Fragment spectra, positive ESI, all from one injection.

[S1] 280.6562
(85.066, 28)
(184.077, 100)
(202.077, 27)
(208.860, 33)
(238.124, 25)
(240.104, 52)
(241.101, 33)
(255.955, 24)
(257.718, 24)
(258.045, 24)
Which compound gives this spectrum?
No formula scored well. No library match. It comes off at 270 s.

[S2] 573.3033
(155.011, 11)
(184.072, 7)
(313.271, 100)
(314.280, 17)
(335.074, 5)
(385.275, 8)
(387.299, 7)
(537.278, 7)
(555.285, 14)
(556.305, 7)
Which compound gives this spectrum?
Composition C25H50O12P+; not identified further. A better scan would help confirm this. It comes off at 270 s.

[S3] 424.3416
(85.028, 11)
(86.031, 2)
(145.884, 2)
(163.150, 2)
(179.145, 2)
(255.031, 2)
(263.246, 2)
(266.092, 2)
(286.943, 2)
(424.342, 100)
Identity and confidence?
Composition C25H46NO4+; not identified further. A better scan would help confirm this. It comes off at 271 s.

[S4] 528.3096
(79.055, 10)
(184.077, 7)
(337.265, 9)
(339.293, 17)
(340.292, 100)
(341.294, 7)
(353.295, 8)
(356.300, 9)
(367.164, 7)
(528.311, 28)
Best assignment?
Best ion formula, uncertain: C27H47NO7P+. A better scan would help confirm this. It comes off at 272 s.

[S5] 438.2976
(124.010, 1)
(155.015, 2)
(266.284, 25) (C18H36N+)
(267.283, 6)
(284.296, 6)
(371.993, 1)
(420.288, 4)
(421.287, 2)
(435.730, 1)
(438.296, 100) (C21H45NO6P+ (precursor))
Identity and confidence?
Tentatively the lipid LPE O-16:1 (C21H44NO6P, [M+H]+). A better scan would help confirm this. It comes off at 276 s.

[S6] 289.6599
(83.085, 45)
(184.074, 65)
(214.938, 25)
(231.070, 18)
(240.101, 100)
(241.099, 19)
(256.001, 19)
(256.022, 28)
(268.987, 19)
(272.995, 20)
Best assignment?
Low-mass fragments fit 83.085 C6H11+. No formula scored well. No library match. It comes off at 277 s.

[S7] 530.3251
(93.070, 9) (C7H9+)
(119.086, 8) (C9H11+)
(287.236, 8) (C20H31O+)
(361.279, 37)
(389.305, 100) (C25H41O3+)
(390.314, 36)
(391.317, 12)
(485.264, 12) (C25H42O7P+)
(522.354, 24)
(530.324, 53) (C27H49NO7P+ (precursor))
Identity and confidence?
Best ion formula, uncertain: C27H49NO7P+. Class: Glycerophospholipids. It comes off at 278 s.

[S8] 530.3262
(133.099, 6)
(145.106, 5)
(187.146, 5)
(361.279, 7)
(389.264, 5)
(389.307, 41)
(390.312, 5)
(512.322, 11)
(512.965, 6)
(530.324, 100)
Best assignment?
Composition C27H49NO7P+; not identified further. A better scan would help confirm this. It comes off at 284 s.

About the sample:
Source: Mus musculus
Mass spectrometer: Bruker impact HD (Q-TOF)
Preparation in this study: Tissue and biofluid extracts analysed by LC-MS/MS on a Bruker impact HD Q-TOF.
Time: embryonic day 17.5
Project: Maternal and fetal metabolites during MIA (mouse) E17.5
Keywords: Microbiome, pregnancy, fetomaternal
